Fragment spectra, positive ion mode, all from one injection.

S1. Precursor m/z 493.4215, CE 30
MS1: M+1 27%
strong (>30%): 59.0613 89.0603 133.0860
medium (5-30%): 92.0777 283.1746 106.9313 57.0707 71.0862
Best ion formula, uncertain: C26H57N2O6+. This ion alone may not settle the call. Confidence 0.90. tR 7.0 min.
Assigned peaks: m/z 57.0707 C4H9+; m/z 59.0613 C2H7N2+; m/z 71.0862 C5H11+

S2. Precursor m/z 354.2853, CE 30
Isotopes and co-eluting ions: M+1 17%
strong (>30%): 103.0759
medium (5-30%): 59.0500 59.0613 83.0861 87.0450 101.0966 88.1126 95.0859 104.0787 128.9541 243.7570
Ion C17H40NO6+, likely [M+NH4]+ of C17H36O6; structure open. Likely class: Organooxygen compounds. A better scan would help confirm this. Confidence 0.88. tR 7.0 min.
Possible structures for C17H36O6 [M+NH4]+ (probability): CCCCOCCOCCOCOCCOCCOCCCC 38%; other 62%
Assigned peaks: m/z 59.0500 C3H7O+; m/z 83.0861 C6H11+; m/z 87.0450 C4H7O2+; m/z 95.0859 C7H11+; m/z 101.0966 C6H13O+; m/z 103.0759 C5H11O2+

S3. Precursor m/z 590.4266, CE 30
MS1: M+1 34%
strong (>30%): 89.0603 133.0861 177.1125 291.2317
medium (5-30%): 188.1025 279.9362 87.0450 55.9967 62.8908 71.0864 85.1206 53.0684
[M+NH4]+ of C31H56O9; best candidate, uncertain: CCCCCCCCCc1ccc(OCCOCCOCCOCCOCCOCCOCCOCCO)cc1. Confidence 0.66. tR 7.0 min.
Possible structures for C31H56O9 [M+NH4]+ (probability): CCCCCCCCCc1ccc(OCCOCCOCCOCCOCCOCCOCCOCCO)cc1 66%; other 34%
Assigned peaks: m/z 71.0864 C5H11+; m/z 87.0450 C4H7O2+; m/z 291.2317 C19H31O2+

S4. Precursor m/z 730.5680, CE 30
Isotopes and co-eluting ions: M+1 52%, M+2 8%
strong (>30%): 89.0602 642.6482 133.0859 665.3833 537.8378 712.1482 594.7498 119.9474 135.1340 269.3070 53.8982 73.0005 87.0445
Best ion formula, uncertain: C37H80NO12+. Some main peaks are unassigned, so the spectrum may be mixed. tR 7.0 min.

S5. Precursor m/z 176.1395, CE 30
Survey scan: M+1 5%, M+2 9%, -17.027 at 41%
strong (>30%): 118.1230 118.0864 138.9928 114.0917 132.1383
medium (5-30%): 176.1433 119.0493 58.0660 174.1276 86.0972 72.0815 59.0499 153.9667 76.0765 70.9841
Low-mass fragments fit 132.1383 C7H18NO+, 118.1230 C6H16NO+, 118.0864 C5H12NO2+, 114.0917 C6H12NO+, 86.0972 C5H12N+, 76.0765 C3H10NO+, 72.0815 C4H10N+, 59.0499 C3H7O+, 58.0660 C3H8N+. Often a marker: 86.0972 (leucine or isoleucine immonium); isomers are possible. tR 7.0 min.

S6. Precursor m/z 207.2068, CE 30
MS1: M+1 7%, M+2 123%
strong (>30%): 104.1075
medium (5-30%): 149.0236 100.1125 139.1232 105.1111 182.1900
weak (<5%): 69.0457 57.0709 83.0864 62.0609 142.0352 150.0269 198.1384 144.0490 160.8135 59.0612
Best ion formula, uncertain: C10H27N2O2+. The call may need more than this one scan. Confidence 0.72. tR 7.0 min.
Assigned peaks: m/z 100.1125 C6H14N+; m/z 104.1075 C5H14NO+

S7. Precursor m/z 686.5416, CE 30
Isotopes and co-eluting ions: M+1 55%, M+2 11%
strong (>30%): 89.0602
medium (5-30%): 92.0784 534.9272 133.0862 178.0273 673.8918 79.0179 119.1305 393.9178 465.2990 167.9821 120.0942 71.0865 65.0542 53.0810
Best ion formula, uncertain: C35H76NO11+. Confidence 0.51. tR 7.1 min.
Possible structures for C35H72O11 [M+NH4]+ (probability): CCCCCCCCCCCCCCCOCCOCCOCCOCCOCCOCCOCCOCCOCCOCCO 16%; other 84%
Assigned peaks: m/z 71.0865 C5H11+; m/z 79.0179 C5H3O+; m/z 89.0602 C4H9O2+; m/z 120.0942 C9H12+•; m/z 133.0862 C6H13O3+; m/z 178.0273 C9H6O4+•

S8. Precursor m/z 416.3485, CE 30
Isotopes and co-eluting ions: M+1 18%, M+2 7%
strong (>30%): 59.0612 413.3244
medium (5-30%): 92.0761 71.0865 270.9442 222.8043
Low-mass fragments fit 71.0865 C5H11+, 59.0612 C2H7N2+. tR 7.1 min.

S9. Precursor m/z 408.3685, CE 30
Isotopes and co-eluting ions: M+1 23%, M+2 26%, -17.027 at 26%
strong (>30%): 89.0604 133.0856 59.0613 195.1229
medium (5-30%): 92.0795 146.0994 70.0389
[M+NH4]+ of C22H46O5; a weak lead is 2-[2-[2-(2-tetradecoxyethoxy)ethoxy]ethoxy]ethanol, CCCCCCCCCCCCCCOCCOCCOCCOCCO or something close to it. Likely class: Organooxygen compounds. A better scan would help confirm this. Confidence 0.59. tR 7.1 min.
Possible structures for C22H46O5 [M+NH4]+ (probability): 2-[2-[2-(2-tetradecoxyethoxy)ethoxy]ethoxy]ethanol, CCCCCCCCCCCCCCOCCOCCOCCOCCO 59%; other 41%
Assigned peaks: m/z 195.1229 C8H19O5+

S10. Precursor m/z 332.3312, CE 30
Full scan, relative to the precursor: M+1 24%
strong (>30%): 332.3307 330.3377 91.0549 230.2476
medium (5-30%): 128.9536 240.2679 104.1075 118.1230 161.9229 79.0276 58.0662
The ion is C23H42N+. Some main peaks are unassigned, so the spectrum may be mixed. tR 7.1 min.

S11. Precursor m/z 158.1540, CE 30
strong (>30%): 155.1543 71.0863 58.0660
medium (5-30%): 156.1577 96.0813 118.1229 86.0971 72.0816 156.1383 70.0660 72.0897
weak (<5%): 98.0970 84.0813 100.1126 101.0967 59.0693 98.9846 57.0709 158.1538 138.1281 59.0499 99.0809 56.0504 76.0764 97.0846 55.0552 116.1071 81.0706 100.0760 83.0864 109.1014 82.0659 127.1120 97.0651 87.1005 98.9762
Ion C9H20NO+, likely [M+H]+ of C9H19NO; structure open. Confidence 0.76. The spectrum may be mixed. tR 7.1 min.
Assigned peaks: m/z 58.0660 C3H8N+; m/z 70.0660 C4H8N+; m/z 71.0863 C5H11+; m/z 72.0816 C4H10N+; m/z 86.0971 C5H12N+; m/z 96.0813 C6H10N+; m/z 98.0970 C6H12N+; m/z 118.1229 C6H16NO+; m/z 158.1538 precursor

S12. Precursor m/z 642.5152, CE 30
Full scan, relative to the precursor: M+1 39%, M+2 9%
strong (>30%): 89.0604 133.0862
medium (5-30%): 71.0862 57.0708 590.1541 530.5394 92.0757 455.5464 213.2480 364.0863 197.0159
Ion C33H72NO10+, likely [M+NH4]+ of C33H68O10; structure open. Likely class: Organooxygen compounds. A better scan would help confirm this. Confidence 0.91. tR 7.1 min.
Possible structures for C33H68O10 [M+NH4]+ (probability): CCCCCCCCCCCCCCCOCCOCCOCCOCCOCCOCCOCCOCCOCCO 43%; other 57%
Assigned peaks: m/z 57.0708 C4H9+; m/z 71.0862 C5H11+; m/z 89.0604 C4H9O2+; m/z 133.0862 C6H13O3+

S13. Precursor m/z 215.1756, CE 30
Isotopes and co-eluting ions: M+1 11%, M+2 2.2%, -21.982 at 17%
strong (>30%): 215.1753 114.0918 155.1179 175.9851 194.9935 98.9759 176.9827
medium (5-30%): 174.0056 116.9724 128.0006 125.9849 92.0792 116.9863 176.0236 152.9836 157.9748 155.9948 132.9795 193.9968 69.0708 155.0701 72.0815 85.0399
Best ion formula, uncertain: C11H23N2O2+. The call may need more than this one scan. Some main peaks are unassigned, so the spectrum may be mixed. tR 7.2 min.

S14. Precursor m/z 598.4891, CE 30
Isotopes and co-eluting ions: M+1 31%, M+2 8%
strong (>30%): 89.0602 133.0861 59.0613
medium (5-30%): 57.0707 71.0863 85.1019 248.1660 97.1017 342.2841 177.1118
[M+NH4]+ of C31H64O9; a weak lead is CCCCCCCCCCCCCCCOCCOCCOCCOCCOCCOCCOCCOCCO or something close to it. Likely class: Organooxygen compounds. Confidence 0.61. tR 7.2 min.
Possible structures for C31H64O9 [M+NH4]+ (probability): CCCCCCCCCCCCCCCOCCOCCOCCOCCOCCOCCOCCOCCO 61%; other 39%
Assigned peaks: m/z 57.0707 C4H9+; m/z 71.0863 C5H11+; m/z 85.1019 C6H13+; m/z 97.1017 C7H13+; m/z 248.1660 C15H22NO2+

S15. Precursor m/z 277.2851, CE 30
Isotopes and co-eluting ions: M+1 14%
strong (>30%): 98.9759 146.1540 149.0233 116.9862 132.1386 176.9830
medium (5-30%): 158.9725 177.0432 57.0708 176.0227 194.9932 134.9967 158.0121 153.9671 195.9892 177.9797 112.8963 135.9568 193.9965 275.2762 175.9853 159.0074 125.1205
Low-mass fragments fit 146.1540 C8H20NO+, 132.1386 C7H18NO+, 57.0708 C4H9+. tR 7.2 min.

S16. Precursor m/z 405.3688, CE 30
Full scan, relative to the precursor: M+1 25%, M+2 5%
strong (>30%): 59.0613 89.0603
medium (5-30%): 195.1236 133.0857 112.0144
Low-mass fragments fit 89.0603 C4H9O2+, 59.0613 C2H7N2+. Often a marker: 89.0603 (polyethylene glycol unit); isomers are possible. tR 7.2 min.

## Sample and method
Organism: Homo sapiens
Instrument: Thermo Q Exactive Orbitrap
Sample metadata: strain: THP1; material: cultured cells; genotype: IFITM3 overexpression; chromatography: Reversed phase; ACQUITY UPLC HSS T3 (150 x 2.1mm,1.8um); group: THP1 Oe-IFITM3
Title: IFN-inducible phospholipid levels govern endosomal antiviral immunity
